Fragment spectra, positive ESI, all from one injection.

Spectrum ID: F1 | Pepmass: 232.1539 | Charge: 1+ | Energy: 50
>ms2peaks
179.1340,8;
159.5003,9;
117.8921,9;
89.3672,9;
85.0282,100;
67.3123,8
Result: Ion formula C11H22NO4+; adduct and structure open. Confidence 0.99. Eluted at 2.0 min.
Peak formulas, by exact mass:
- m/z 85.0282 C4H5O2+ (loss of C7H17NO2)

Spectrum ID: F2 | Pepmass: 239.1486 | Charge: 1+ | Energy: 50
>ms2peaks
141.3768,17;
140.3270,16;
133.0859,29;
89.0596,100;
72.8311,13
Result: Ion formula C10H23O6+; adduct and structure open. This scan alone may not settle the call. Confidence 0.96. Eluted at 2.0 min.
Candidates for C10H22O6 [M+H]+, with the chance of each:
- pentaethylene glycol, OCCOCCOCCOCCOCCO (0.45)
- not listed (0.55)
Peak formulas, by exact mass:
- m/z 89.0596 C4H9O2+ (loss of C6H14O4)
- m/z 133.0859 C6H13O3+ (loss of C4H10O3)

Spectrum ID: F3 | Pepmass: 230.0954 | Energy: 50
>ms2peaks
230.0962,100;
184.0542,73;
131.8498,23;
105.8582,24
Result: Ion formula probably C9H16N3O2S+. Confidence 0.52. Eluted at 1.9 min.
Peak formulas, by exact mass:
- m/z 184.0542 C7H10N3OS+ (loss of C2H6O)
- m/z 230.0962 C9H16N3O2S+ precursor

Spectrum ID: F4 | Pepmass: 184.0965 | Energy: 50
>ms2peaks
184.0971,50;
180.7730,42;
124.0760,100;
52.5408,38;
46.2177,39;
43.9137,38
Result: Ion formula C9H14NO3+; adduct and structure open. This scan alone may not settle the call. Some main peaks are unassigned, so the spectrum may be mixed. Eluted at 2.0 min.

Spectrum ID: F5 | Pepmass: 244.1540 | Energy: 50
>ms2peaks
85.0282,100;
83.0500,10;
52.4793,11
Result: Ion formula C12H22NO4+; adduct and structure open. Confidence 0.99. Eluted at 2.0 min.
Peak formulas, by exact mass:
- m/z 83.0500 C5H7O+ (loss of C7H15NO3)
- m/z 85.0282 C4H5O2+ (loss of C8H17NO2)

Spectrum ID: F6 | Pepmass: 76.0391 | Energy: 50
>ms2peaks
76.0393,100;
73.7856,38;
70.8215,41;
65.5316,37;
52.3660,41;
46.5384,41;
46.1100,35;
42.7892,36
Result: Ion formula probably C2H6NO2+. This scan alone may not settle the call. Some main peaks are unassigned, so the spectrum may be mixed. Eluted at 1.9 min.

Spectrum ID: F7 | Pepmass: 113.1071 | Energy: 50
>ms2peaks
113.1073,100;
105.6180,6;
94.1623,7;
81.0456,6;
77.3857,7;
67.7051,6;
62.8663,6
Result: Ion formula C6H13N2+; adduct and structure open. This scan alone may not settle the call. Eluted at 1.9 min.

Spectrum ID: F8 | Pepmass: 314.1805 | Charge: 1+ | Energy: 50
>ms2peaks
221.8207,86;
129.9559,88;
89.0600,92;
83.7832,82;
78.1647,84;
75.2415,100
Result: Ion formula probably C12H28NO8+. This scan alone may not settle the call. Some main peaks are unassigned, so the spectrum may be mixed. Eluted at 2.0 min.

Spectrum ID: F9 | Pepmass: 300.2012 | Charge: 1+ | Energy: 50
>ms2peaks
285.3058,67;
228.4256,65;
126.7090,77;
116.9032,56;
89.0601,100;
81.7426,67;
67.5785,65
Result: Ion formula C12H30NO7+; adduct and structure open. Another ion of the same compound would help confirm this. Some main peaks are unassigned, so the spectrum may be mixed. Eluted at 2.0 min.

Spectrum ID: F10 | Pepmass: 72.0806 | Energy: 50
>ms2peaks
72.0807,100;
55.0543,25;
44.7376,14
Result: Ion formula C4H10N+; adduct and structure open. This scan alone may not settle the call. Confidence 0.98. Eluted at 2.0 min.
Peak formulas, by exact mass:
- m/z 55.0543 C4H7+ (loss of NH3)
- m/z 72.0807 C4H10N+ precursor

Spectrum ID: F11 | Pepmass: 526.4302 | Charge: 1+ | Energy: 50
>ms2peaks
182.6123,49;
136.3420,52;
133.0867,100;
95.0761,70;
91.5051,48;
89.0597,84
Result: Ion formula probably C27H60NO8+. Some main peaks are unassigned, so the spectrum may be mixed. Eluted at 2.0 min.

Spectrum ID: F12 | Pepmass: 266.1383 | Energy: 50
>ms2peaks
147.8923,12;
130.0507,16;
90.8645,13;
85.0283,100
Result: Ion formula probably C14H20NO4+. Confidence 0.89. Eluted at 1.9 min.
Peak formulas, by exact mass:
- m/z 85.0283 C4H5O2+ (loss of C10H15NO2)
- m/z 130.0507 C5H8NO3+ (loss of C9H12O)

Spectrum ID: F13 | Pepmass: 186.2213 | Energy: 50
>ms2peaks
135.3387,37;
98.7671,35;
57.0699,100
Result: Ion formula C12H28N+; adduct and structure open. Class: Organonitrogen compounds. This scan alone may not settle the call. Confidence 0.97. Eluted at 1.9 min.
Peak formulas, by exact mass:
- m/z 57.0699 C4H9+ (loss of C8H19N)

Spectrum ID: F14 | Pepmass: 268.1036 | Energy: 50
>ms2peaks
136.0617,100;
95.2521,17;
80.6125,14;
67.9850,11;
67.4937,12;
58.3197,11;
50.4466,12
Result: Ion formula C10H14N5O4+; adduct and structure open. This scan alone may not settle the call. Confidence 0.95. Eluted at 2.0 min.
Candidates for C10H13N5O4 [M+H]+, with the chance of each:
- 2-(hydroxymethyl)-5-(2-imino-1H-purin-9-yl)oxolane-3,4-diol, N=c1nc2c(c[nH]1)ncn2C1OC(CO)C(O)C1O (0.12)
- Adenosine, Nc1ncnc2c1ncn2C1OC(CO)C(O)C1O (0.05)
- Nc1nncc2c1ncn2C1OC(CO)C(O)C1O (0.03)
- not listed (0.80)
Peak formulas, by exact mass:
- m/z 136.0617 C5H6N5+ (loss of C5H8O4)

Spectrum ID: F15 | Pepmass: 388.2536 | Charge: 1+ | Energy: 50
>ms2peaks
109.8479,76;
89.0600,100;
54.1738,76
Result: Ion formula probably C16H38NO9+. This scan alone may not settle the call. Some main peaks are unassigned, so the spectrum may be mixed. Eluted at 2.0 min.

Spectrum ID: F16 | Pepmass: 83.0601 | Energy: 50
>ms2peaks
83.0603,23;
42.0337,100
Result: Ion formula C4H7N2+; adduct and structure open. This scan alone may not settle the call. Confidence 0.98. Eluted at 2.0 min.
Peak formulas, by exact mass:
- m/z 42.0337 C2H4N+ (loss of C2H3N)
- m/z 83.0603 C4H7N2+ precursor

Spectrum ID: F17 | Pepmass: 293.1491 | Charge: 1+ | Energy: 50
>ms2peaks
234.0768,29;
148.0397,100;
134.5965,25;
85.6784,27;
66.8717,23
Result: Ion formula probably C15H21N2O4+. Confidence 0.74. Eluted at 1.9 min.
Peak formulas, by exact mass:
- m/z 148.0397 C8H6NO2+ (loss of C7H15NO2)
- m/z 234.0768 C12H12NO4+ (loss of C3H9N)

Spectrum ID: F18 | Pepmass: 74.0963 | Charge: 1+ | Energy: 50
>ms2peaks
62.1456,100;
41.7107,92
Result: Ion formula C4H12N+; adduct and structure open. This scan alone may not settle the call. Some main peaks are unassigned, so the spectrum may be mixed. Eluted at 1.9 min.

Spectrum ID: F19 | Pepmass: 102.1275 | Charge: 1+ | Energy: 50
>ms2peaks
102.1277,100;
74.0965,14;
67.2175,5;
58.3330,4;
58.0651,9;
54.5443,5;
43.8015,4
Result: C6H16N+; most likely C6H15N as [M+H]+. No structure assigned. Class: Organonitrogen compounds. Confidence 0.91. Eluted at 2.0 min.
Candidates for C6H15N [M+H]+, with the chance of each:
- Triethylamine, CCN(CC)CC (0.45)
- not listed (0.55)
Peak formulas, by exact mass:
- m/z 58.0651 C3H8N+ (loss of C3H8)
- m/z 74.0965 C4H12N+ (loss of C2H4)
- m/z 102.1277 C6H16N+ precursor

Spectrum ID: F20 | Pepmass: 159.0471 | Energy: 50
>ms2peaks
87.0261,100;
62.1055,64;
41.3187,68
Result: Ion formula C7H11O2S+; adduct and structure open. This scan alone may not settle the call. Some main peaks are unassigned, so the spectrum may be mixed. Eluted at 1.9 min.

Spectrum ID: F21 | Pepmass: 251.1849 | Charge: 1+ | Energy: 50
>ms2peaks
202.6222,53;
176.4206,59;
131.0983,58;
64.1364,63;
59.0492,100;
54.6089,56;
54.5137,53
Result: Ion formula C12H27O5+; adduct and structure open. This scan alone may not settle the call. Some main peaks are unassigned, so the spectrum may be mixed. Eluted at 2.0 min.

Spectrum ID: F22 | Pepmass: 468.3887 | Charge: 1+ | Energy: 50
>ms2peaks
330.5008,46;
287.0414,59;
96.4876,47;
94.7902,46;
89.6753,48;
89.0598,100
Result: Ion formula probably C24H54NO7+. This scan alone may not settle the call. Some main peaks are unassigned, so the spectrum may be mixed. Eluted at 2.0 min.

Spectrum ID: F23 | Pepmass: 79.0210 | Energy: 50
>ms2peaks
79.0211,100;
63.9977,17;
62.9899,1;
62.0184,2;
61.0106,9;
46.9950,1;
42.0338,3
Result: [M+H]+ of C2H6OS, probably Dimethyl sulfoxide, C[S+](C)[O-]. Confidence 0.77. Eluted at 1.9 min.
Candidates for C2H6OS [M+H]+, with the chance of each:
- Dimethyl sulfoxide, C[S+](C)[O-] (0.77)
- not listed (0.23)
Peak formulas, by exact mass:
- m/z 61.0106 C2H5S+ (loss of H2O)
- m/z 62.9899 CH3OS+ (loss of CH4)
- m/z 79.0211 C2H7OS+ precursor

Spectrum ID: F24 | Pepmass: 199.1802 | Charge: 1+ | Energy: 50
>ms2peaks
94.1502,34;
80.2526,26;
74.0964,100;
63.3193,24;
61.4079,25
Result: Ion formula C11H23N2O+; adduct and structure open. This scan alone may not settle the call. Some main peaks are unassigned, so the spectrum may be mixed. Eluted at 2.0 min.

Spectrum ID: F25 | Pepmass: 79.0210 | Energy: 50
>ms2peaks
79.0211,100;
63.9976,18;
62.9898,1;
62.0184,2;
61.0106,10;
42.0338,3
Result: [M+H]+ of C2H6OS, probably Dimethyl sulfoxide, C[S+](C)[O-]. Confidence 0.89. Eluted at 2.0 min.
Candidates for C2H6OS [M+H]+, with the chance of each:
- Dimethyl sulfoxide, C[S+](C)[O-] (0.89)
- not listed (0.11)
Peak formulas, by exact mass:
- m/z 61.0106 C2H5S+ (loss of H2O)
- m/z 79.0211 C2H7OS+ precursor

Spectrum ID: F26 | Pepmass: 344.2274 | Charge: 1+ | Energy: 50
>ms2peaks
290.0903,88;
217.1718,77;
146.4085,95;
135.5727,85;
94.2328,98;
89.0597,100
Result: Tentatively heptaethylene glycol, OCCOCCOCCOCCOCCOCCOCCO (C14H30O8, [M+NH4]+). Some main peaks are unassigned, so the spectrum may be mixed. Eluted at 2.0 min.

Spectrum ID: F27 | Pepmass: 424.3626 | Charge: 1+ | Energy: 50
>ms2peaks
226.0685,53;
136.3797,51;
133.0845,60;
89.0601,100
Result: [M+NH4]+ of C22H46O6; probably Laureth-5, CCCCCCCCCCCCOCCOCCOCCOCCOCCO or a near isomer. Eluted at 1.9 min.

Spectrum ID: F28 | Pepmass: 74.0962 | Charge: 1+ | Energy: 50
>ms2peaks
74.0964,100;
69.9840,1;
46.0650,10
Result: Ion formula C4H12N+; adduct and structure open. Class: Organonitrogen compounds. This scan alone may not settle the call. Confidence 0.98. Eluted at 2.0 min.
Peak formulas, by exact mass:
- m/z 46.0650 C2H8N+ (loss of C2H4)
- m/z 74.0964 C4H12N+ precursor

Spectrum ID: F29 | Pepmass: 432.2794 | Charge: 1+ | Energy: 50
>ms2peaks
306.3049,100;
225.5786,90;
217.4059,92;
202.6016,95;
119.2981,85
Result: Ion formula probably C18H42NO10+. This scan alone may not settle the call. Some main peaks are unassigned, so the spectrum may be mixed. Eluted at 1.9 min.

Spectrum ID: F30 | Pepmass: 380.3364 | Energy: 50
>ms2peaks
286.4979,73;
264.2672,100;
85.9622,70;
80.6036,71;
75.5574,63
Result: Ion formula probably C20H46NO5+. This scan alone may not settle the call. Some main peaks are unassigned, so the spectrum may be mixed. Eluted at 2.0 min.

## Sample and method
Sample origin: Homo sapiens (uninfected)
Acquired on: Thermo Orbitrap Exploris 240
Sample metadata: material: red blood cells; time: 12 h; health: uninfected; treatment: vehicle (DMSO); chromatography: HILIC; Atlantis Premier BEH Z-HILIC (100 x 2.1mm, 1.7um)
Title: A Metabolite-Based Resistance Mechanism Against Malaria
